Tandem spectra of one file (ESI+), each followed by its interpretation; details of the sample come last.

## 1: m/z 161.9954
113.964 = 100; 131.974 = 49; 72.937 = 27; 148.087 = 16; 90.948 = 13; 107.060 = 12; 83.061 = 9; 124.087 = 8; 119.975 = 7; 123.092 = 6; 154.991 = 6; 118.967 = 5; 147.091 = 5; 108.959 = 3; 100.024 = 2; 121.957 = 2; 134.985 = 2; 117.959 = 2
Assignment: Probably not a sample metabolite as such: iron adduct ion, FeC2H11O3Na+. Estimated probability 0.96. Retention time: 600 s.

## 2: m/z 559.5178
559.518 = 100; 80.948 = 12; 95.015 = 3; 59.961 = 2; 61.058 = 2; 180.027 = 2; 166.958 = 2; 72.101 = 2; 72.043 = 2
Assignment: Composition C34H68N2NaO2+; not identified further. This ion alone may not settle the call. Retention time: 568 s.

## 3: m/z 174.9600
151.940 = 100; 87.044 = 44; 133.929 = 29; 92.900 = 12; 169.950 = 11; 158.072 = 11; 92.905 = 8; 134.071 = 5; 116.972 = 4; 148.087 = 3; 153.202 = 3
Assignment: Reads as inorganic or metal-containing ion. Estimated probability 0.80. Retention time: 557 s.

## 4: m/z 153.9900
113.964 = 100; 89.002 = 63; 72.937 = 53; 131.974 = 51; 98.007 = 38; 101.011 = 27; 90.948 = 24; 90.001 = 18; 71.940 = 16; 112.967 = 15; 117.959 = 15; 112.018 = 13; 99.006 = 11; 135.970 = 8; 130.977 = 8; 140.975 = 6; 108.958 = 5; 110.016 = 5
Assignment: Reads as inorganic or metal-containing ion. Estimated probability 0.80. Retention time: 599 s.

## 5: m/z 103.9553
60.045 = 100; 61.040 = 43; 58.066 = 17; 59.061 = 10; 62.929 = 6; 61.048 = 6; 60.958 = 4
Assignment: No formula scored well. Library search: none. Retention time: 598 s.

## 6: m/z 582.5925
282.279 = 100 "C18H36NO+"; 281.295 = 29 "C18H37N2+"; 299.305 = 25 "C18H39N2O+"; 537.536 = 21 "C34H69N2O2+ loss of C2H7N"; 283.283 = 8; 328.761 = 3; 80.948 = 3; 89.059 = 2; 501.794 = 2; 569.420 = 2; 154.929 = 2; 188.930 = 2
Assignment: Best ion formula, uncertain: C36H76N3O2+. Estimated probability 0.58. Retention time: 573 s.
Structure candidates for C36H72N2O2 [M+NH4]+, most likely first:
N-[2-(hexadecanoylamino)ethyl]octadecanamide, CCCCCCCCCCCCCCCCCC(=O)NCCNC(=O)CCCCCCCCCCCCCCC, p=0.16
other, p=0.84

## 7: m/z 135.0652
73.029 = 100 "C3H5O2+ loss of C2H6O2"; 69.034 = 81 "C4H5O+ loss of CH6O3"; 76.928 = 66; 73.065 = 55 "C4H9O+ loss of CH2O3"; 57.034 = 51 "C3H5O+ loss of C2H6O3"; 84.960 = 40; 55.935 = 40; 74.931 = 20; 91.054 = 20; 90.948 = 18; 97.007 = 15; 107.085 = 15; 99.044 = 14 "C5H7O2+ loss of 2 H2O"; 107.049 = 14; 135.067 = 14; 53.039 = 12 "C4H5+ loss of CH6O4"; 79.055 = 12; 125.961 = 12
Assignment: C5H11O4+; most likely C5H10O4 as [M+H]+. No structure assigned. Estimated probability 0.85. Retention time: 656 s.
Structure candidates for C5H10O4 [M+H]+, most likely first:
2,5-Anhydro-xylitol, OCC1OCC(O)C1O, p=0.12
oxane-3,4,5-triol, OC1COCC(O)C1O, p=0.11
1-(oxiran-2-yl)propane-1,2,3-triol, OCC(O)C(O)C1CO1, p=0.04
other, p=0.73

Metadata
Mass spectrometer: Q Exactive
Run type: blank
Method: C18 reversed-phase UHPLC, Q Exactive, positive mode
Title: EMP 500 Metabolomics
Accession: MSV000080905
